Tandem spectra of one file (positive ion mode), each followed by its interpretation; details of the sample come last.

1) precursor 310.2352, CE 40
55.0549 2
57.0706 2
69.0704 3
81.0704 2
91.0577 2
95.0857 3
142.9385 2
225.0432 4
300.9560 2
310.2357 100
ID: Low-mass fragments fit 95.0857 C7H11+, 81.0704 C6H9+, 69.0704 C5H9+, 57.0706 C4H9+, 55.0549 C4H7+. Formula: undetermined. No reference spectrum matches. It comes off at 7.6 min.

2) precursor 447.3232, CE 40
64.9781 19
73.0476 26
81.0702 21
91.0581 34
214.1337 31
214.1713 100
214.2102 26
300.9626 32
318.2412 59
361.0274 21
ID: Best ion formula, uncertain: C29H44NaO2+. This ion alone may not settle the call. It comes off at 7.6 min.

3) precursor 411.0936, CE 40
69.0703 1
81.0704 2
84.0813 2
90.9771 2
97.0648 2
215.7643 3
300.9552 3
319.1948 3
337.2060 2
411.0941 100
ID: Low-mass fragments fit 97.0648 C6H9O+, 84.0813 C5H10N+, 81.0704 C6H9+, 69.0703 C5H9+. Commonly read as 84.0813 (lysine or pipecolate immonium), though other structures fit. Formula: undetermined. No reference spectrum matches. It comes off at 7.6 min.

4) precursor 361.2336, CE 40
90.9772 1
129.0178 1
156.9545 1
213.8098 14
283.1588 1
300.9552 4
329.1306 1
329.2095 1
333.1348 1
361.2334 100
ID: Formula: undetermined. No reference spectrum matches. It comes off at 7.6 min.

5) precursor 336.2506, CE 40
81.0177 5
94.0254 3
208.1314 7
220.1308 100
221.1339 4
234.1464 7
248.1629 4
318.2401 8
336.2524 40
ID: Candidate ion formulas, none certain: C15H34N3O5+ 0.28; C18H35NNaO3+ 0.11. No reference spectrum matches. It comes off at 7.6 min.

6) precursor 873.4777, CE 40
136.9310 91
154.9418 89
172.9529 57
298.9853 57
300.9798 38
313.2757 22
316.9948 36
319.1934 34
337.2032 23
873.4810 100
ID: Formula: undetermined. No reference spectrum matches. It comes off at 7.6 min.

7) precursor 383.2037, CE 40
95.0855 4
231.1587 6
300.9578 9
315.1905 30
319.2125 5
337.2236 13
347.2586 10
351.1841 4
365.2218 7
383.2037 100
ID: Best ion formula, uncertain: C18H32NaO7+. A better scan would help confirm this. The spectrum may be mixed. It comes off at 7.6 min.

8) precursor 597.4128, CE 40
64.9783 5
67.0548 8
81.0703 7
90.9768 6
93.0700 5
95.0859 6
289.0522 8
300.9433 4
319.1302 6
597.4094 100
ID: Low-mass fragments fit 95.0859 C7H11+, 93.0700 C7H9+, 81.0703 C6H9+, 67.0548 C5H7+. Formula: undetermined. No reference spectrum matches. It comes off at 7.6 min.

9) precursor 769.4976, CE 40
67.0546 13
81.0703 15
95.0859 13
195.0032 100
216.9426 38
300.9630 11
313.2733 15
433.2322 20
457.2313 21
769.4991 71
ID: C40H75NaO10P+; most likely C40H75O10P as [M+Na]+. No structure assigned. Likely class: Glycerophospholipids. A better scan would help confirm this. It comes off at 7.6 min.
Peaks: 769.4991 C40H75NaO10P+ (precursor); 433.2322 C19H39NaO7P+; 313.2733 C19H37O3+; 195.0032 C3H9NaO6P+; 95.0859 C7H11+; 81.0703 C6H9+; 67.0546 C5H7+

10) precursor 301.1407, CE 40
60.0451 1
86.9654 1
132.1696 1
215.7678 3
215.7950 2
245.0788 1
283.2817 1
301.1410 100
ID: Composition C16H22NaO4+; not identified further. This ion alone may not settle the call. It comes off at 7.7 min.

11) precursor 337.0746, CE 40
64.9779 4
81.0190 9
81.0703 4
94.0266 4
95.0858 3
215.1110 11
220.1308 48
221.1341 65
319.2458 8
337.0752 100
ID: Low-mass fragments fit 95.0858 C7H11+, 81.0703 C6H9+. Formula: undetermined. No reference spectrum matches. The spectrum may be mixed. It comes off at 7.7 min.

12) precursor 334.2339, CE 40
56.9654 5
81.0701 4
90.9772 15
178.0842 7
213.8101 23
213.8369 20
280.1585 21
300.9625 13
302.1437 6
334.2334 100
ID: Low-mass fragments fit 81.0701 C6H9+. Formula: undetermined. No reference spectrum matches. The spectrum may be mixed. It comes off at 7.7 min.

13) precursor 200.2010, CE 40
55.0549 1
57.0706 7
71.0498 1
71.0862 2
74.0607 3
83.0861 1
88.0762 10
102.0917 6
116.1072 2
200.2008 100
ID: Likely Dodecanamide, CCCCCCCCCCCC(N)=O or a close isomer (C12H25NO, [M+H]+). It comes off at 7.7 min.
Peaks: 200.2008 C12H26NO+ (precursor); 116.1072 C6H14NO+; 102.0917 C5H12NO+; 88.0762 C4H10NO+; 83.0861 C6H11+; 74.0607 C3H8NO+; 71.0862 C5H11+; 71.0498 C4H7O+; 57.0706 C4H9+; 55.0549 C4H7+
Candidates for C12H25NO [M+H]+, with the chance of each: Dodecanamide, CCCCCCCCCCCC(N)=O (76%); something else (24%)

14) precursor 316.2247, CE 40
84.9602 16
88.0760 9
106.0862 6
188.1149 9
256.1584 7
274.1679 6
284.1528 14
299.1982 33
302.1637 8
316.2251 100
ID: Losses from the precursor: NH3 to 299.1982. Low-mass fragments fit 106.0862 C4H12NO2+, 88.0760 C4H10NO+. Formula: undetermined. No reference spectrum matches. It comes off at 7.7 min.

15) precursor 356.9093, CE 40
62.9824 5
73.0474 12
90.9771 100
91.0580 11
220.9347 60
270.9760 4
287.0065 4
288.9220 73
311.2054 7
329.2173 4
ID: Reads as inorganic or metal-containing ion. A better scan would help confirm this. It comes off at 7.7 min.

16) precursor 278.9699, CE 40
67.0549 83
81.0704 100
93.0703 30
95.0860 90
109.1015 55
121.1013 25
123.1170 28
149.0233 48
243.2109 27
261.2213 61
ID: Low-mass fragments fit 67.0549 C5H7+. Formula: undetermined. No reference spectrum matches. The spectrum may be mixed. It comes off at 7.7 min.

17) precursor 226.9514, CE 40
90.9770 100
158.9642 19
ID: Likely salt cluster ion: C3HO4F3Na3+. A better scan would help confirm this. It comes off at 7.7 min.

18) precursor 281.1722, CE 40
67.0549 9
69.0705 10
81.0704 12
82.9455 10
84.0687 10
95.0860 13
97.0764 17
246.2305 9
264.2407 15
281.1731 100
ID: C14H26NaO4+; most likely C14H26O4 as [M+Na]+. No structure assigned. The spectrum may be mixed. It comes off at 7.7 min.
Peaks: 281.1731 C14H26NaO4+ (precursor); 95.0860 C7H11+; 81.0704 C6H9+; 69.0705 C5H9+; 67.0549 C5H7+
Candidates for C14H26O4 [M+Na]+, with the chance of each: Tetradecanedioic acid, O=C(O)CCCCCCCCCCCCC(=O)O (15%); something else (85%)

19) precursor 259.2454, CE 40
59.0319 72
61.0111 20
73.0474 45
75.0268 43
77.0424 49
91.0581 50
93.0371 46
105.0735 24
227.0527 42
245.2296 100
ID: Formula: undetermined. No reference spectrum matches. The spectrum may be mixed. It comes off at 7.7 min.

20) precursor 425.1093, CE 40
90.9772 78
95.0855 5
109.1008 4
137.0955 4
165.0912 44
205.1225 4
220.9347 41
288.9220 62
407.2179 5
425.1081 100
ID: Low-mass fragments fit 109.1008 C8H13+, 95.0855 C7H11+. Formula: undetermined. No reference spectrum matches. The spectrum may be mixed. It comes off at 7.7 min.

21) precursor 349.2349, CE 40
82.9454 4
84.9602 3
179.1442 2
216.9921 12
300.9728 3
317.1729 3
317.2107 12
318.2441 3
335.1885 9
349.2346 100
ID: Losses from the precursor: CH4O to 317.2107. Formula: undetermined. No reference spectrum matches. It comes off at 7.7 min.

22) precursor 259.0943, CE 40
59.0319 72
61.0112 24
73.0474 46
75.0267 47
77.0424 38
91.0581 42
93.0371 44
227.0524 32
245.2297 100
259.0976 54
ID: Formula: undetermined. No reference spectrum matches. The spectrum may be mixed. It comes off at 7.7 min.

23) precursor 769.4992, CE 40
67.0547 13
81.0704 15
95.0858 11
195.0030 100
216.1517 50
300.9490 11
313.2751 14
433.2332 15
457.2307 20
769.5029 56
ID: C40H75NaO10P+; most likely C40H75O10P as [M+Na]+. No structure assigned. Likely class: Glycerophospholipids. A better scan would help confirm this. It comes off at 7.7 min.
Peaks: 769.5029 C40H75NaO10P+ (precursor); 433.2332 C19H39NaO7P+; 313.2751 C19H37O3+; 216.1517 C15H20O+•; 195.0030 C3H9NaO6P+; 95.0858 C7H11+; 81.0704 C6H9+; 67.0547 C5H7+

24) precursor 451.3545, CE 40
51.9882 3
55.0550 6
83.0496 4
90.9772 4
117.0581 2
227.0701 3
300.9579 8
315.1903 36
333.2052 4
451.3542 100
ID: Composition C29H48NaO2+; not identified further. This ion alone may not settle the call. It comes off at 7.7 min.

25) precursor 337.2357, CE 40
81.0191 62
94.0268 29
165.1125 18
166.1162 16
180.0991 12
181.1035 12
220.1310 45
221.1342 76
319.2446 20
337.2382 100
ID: Best ion formula, uncertain: C20H33O4+. The spectrum may be mixed. It comes off at 7.7 min.

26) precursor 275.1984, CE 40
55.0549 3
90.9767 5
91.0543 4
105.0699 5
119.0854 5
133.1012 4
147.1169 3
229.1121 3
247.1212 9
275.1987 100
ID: Low-mass fragments fit 55.0549 C4H7+. Formula: undetermined. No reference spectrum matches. It comes off at 7.7 min.

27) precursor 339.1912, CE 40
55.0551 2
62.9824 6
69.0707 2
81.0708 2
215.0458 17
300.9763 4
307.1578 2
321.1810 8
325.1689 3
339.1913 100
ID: Losses from the precursor: H2O to 321.1810. Low-mass fragments fit 69.0707 C5H9+. Formula: undetermined. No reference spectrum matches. The spectrum may be mixed. It comes off at 7.7 min.

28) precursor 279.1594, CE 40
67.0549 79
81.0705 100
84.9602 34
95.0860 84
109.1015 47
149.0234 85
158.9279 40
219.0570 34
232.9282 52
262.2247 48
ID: Best ion formula, uncertain: C16H23O4+. The spectrum may be mixed. It comes off at 7.7 min.
Peaks: 149.0234 C8H5O3+; 109.1015 C8H13+; 95.0860 C7H11+; 81.0705 C6H9+; 67.0549 C5H7+

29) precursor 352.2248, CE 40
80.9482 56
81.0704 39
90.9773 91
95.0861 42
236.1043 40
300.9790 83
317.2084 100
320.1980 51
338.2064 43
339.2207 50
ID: Low-mass fragments fit 95.0861 C7H11+, 81.0704 C6H9+. Formula: undetermined. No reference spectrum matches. It comes off at 7.7 min.

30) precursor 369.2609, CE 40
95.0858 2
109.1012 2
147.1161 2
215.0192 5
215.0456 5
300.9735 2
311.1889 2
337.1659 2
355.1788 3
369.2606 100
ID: Low-mass fragments fit 109.1012 C8H13+, 95.0858 C7H11+. Formula: undetermined. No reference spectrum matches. It comes off at 7.7 min.

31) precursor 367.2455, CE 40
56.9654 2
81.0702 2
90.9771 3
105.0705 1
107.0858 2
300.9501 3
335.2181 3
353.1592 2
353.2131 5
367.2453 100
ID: Low-mass fragments fit 107.0858 C8H11+, 105.0705 C8H9+, 81.0702 C6H9+. Formula: undetermined. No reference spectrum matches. It comes off at 7.7 min.

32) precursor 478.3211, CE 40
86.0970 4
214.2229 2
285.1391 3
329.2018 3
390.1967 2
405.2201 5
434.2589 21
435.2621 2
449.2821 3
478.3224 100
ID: [M+H]+ of C33H39N3; best candidate, uncertain: CCN=C1C=CC(=C(c2ccc(N(CC)CC)cc2)c2ccc(N(CC)CC)cc2)c2ccccc21. Likely class: Benzene and substituted derivatives. It comes off at 7.7 min.
Peaks: 478.3224 C33H40N3+ (precursor); 449.2821 C31H35N3+•; 434.2589 C30H32N3+; 329.2018 C23H25N2+; 285.1391 C20H17N2+; 86.0970 C5H12N+
Candidates, with the chance of each: CCN=C1C=CC(=C(c2ccc(N(CC)CC)cc2)c2ccc(N(CC)CC)cc2)c2ccccc21 as [M+H]+ (52%); cascade blue, CCNc1cc(C(=C2C=CC(=[N+](CC)CC)C=C2)c2ccc(N(CC)CC)cc2)cc2ccccc12 as [M]+ (8%); CCN=C1C=C(c2ccc(N(CC)CC)cc2)C(=Cc2ccc(N(CC)CC)cc2)c2ccccc21 as [M+H]+ (6%); something else (34%)

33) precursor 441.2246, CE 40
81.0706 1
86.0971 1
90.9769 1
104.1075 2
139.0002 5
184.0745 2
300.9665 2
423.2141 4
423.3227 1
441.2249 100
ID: Losses from the precursor: H2O to 423.2141. Low-mass fragments fit 104.1075 C5H14NO+, 86.0971 C5H12N+, 81.0706 C6H9+. Commonly read as 104.1075 (choline), though other structures fit. Formula: undetermined. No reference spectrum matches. It comes off at 7.7 min.

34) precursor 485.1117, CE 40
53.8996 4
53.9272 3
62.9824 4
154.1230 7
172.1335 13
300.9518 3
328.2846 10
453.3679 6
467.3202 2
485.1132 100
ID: Low-mass fragments fit 172.1335 C9H18NO2+, 154.1230 C9H16NO+. Formula: undetermined. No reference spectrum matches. The spectrum may be mixed. It comes off at 7.7 min.

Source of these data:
Source: Triticum aestivum
MS platform: Thermo Q Exactive HF-X Orbitrap
Strain: Zhoumai 22
Material: grain
Extract: 80% methanol
Method: positive polarity, C18
Sample: chromatography: Reversed phase; Thermo Hypersil GOLD C18 (100 x 2.1mm, 1.9um); cultivar: ZM22
Data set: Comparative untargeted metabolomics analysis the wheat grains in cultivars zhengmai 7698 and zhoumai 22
